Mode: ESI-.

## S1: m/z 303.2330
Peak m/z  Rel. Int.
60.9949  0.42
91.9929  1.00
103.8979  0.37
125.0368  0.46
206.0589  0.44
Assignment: Best ion formula, uncertain: C20H31O2-. Some main peaks are unassigned, so the spectrum may be mixed. tR 1006 s. Collision energy 53.

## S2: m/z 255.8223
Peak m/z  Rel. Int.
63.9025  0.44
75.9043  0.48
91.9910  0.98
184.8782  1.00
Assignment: Likely inorganic or metal-containing ion. (p = 0.65). tR 1029 s. Collision energy 53.

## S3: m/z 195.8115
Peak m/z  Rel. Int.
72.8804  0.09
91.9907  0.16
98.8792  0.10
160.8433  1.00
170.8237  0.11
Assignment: Likely inorganic or metal-containing ion. (p = 0.65). tR 1035 s. Collision energy 53.

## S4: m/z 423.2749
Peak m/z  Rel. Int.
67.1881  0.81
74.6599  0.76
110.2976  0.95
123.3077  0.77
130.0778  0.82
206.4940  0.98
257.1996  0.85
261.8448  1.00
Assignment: Best ion formula, uncertain: C24H39O6-. Some main peaks are unassigned, so the spectrum may be mixed. tR 1064 s. Collision energy 53.

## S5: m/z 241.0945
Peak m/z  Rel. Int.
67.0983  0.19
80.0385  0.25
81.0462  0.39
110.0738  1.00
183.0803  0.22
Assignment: Formula candidates: C9H13N4O4-, score 0.35. Low-mass fragments fit 81.0462 C4H5N2-. tR 1068 s. Collision energy 53.

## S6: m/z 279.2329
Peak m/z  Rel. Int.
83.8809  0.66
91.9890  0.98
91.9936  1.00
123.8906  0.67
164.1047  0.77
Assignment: Best ion formula, uncertain: C18H31O2-. Some main peaks are unassigned, so the spectrum may be mixed. tR 1103 s. Collision energy 53.

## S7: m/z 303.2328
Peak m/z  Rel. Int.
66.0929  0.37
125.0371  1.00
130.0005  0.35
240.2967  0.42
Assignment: Best ion formula, uncertain: C20H31O2-. Some main peaks are unassigned, so the spectrum may be mixed. tR 1135 s. Collision energy 53.

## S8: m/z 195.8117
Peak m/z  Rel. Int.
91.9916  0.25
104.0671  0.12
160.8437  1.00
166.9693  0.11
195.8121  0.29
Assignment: Likely inorganic or metal-containing ion. (p = 0.65). tR 1141 s. Collision energy 53.

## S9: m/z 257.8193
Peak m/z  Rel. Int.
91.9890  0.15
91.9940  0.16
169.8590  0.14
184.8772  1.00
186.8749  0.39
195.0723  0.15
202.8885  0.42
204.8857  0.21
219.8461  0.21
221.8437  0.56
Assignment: Likely inorganic or metal-containing ion. (p = 0.80). tR 1141 s. Collision energy 53.

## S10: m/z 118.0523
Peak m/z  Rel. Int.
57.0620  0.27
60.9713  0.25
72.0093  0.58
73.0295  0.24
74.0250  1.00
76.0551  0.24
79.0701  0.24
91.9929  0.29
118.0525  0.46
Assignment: Low-mass fragments fit 74.0250 C2H4NO2-, 73.0295 C3H5O2-, 72.0093 C2H2NO2-. Often a marker: 74.0250 (glycinate); isomers are possible. tR 1154 s. Collision energy 53.

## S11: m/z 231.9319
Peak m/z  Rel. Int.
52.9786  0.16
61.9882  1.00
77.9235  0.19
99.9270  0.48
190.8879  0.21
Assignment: Likely inorganic or metal-containing ion. (p = 0.65). tR 1157 s. Collision energy 53.

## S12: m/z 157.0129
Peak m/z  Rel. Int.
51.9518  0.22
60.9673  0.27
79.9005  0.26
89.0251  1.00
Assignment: Likely inorganic or metal-containing ion. (p = 0.65). tR 1190 s. Collision energy 53.

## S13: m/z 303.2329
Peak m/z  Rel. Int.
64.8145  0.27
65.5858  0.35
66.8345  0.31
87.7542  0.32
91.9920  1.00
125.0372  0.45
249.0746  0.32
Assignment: Best ion formula, uncertain: C20H31O2-. Some main peaks are unassigned, so the spectrum may be mixed. tR 1238 s. Collision energy 53.

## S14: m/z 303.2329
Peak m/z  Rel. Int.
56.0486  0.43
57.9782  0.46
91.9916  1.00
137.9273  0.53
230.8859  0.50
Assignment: Best ion formula, uncertain: C20H31O2-. Some main peaks are unassigned, so the spectrum may be mixed. tR 1264 s. Collision energy 53.

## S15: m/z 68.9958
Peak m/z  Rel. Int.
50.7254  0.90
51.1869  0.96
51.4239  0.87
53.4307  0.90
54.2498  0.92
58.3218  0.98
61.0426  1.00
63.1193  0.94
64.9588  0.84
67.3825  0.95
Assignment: Likely inorganic or metal-containing ion. (p = 0.65). tR 1267 s. Collision energy 53.

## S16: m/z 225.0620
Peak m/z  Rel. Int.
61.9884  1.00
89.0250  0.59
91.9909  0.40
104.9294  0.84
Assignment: Best ion formula, uncertain: C7H13O8-. Another ion of the same compound would help confirm this. Some main peaks are unassigned, so the spectrum may be mixed. tR 1370 s. Collision energy 53.

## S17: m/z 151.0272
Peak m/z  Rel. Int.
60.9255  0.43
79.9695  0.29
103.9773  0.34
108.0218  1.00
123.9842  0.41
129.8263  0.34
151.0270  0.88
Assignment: Likely inorganic or metal-containing ion. (p = 0.65). tR 1379 s. Collision energy 53.

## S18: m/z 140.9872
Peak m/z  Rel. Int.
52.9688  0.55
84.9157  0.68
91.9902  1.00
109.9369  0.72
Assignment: Likely inorganic or metal-containing ion. (p = 0.65). tR 1428 s. Collision energy 53.

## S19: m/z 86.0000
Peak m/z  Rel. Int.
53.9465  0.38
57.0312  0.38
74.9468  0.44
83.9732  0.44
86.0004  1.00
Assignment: Likely inorganic or metal-containing ion. (p = 0.65). tR 1434 s. Collision energy 53.

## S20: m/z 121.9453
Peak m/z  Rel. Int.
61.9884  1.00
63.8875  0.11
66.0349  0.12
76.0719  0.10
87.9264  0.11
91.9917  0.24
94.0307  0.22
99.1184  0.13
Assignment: No confident match or formula. tR 1463 s. Collision energy 53.

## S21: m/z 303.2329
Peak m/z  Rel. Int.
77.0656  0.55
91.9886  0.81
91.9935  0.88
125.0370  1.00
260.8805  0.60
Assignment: Best ion formula, uncertain: C20H31O2-. Some main peaks are unassigned, so the spectrum may be mixed. tR 1540 s. Collision energy 53.

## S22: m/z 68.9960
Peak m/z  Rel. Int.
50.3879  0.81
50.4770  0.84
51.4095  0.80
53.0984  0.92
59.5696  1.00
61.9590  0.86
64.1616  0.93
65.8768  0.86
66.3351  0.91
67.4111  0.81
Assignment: Likely inorganic or metal-containing ion. (p = 0.65). tR 1722 s. Collision energy 53.

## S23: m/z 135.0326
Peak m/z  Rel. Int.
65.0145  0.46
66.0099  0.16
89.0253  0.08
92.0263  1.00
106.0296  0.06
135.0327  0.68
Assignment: Neutral losses: HNCO to 92.0263. Low-mass fragments fit 106.0296 C6H4NO-. tR 1735 s. Collision energy 53.

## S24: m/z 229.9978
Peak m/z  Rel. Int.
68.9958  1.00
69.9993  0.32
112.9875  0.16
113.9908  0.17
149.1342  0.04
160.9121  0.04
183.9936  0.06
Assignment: Best ion formula, uncertain: C4H3F6O4-. The selected precursor is its M+1 isotope peak. (p = 0.71). tR 1738 s. Collision energy 53.

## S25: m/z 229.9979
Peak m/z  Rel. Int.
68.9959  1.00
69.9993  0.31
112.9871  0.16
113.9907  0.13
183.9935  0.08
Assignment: Best ion formula, uncertain: C4H3F6O4-. The selected precursor is its M+1 isotope peak. (p = 0.57). tR 1812 s. Collision energy 53.

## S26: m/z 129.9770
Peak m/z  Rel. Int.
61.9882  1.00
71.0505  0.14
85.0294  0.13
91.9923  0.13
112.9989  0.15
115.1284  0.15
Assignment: Unassigned. tR 1842 s. Collision energy 53.

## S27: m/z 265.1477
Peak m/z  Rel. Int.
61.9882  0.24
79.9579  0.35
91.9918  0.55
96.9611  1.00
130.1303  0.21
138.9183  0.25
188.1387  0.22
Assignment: Best ion formula, uncertain: C12H25O4S-. tR 1974 s. Collision energy 53.

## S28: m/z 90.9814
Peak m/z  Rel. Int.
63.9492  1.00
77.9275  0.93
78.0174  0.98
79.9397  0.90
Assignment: Likely inorganic or metal-containing ion. (p = 0.65) The spectrum may be mixed. tR 1977 s. Collision energy 53.

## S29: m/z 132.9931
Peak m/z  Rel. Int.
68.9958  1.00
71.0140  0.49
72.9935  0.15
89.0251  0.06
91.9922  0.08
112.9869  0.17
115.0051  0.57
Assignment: Low-mass fragments fit 71.0140 C3H3O2-. The spectrum may be mixed. tR 1980 s. Collision energy 53.

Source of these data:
Organism: Mus musculus
Instrument: Thermo Q Exactive Orbitrap
Material: duodenum intestinal content
Treatment: vehicle (saline)
Time: 4 h after injection
Sample: treatment group: Vehicle; sample source: Intestinal content
Title: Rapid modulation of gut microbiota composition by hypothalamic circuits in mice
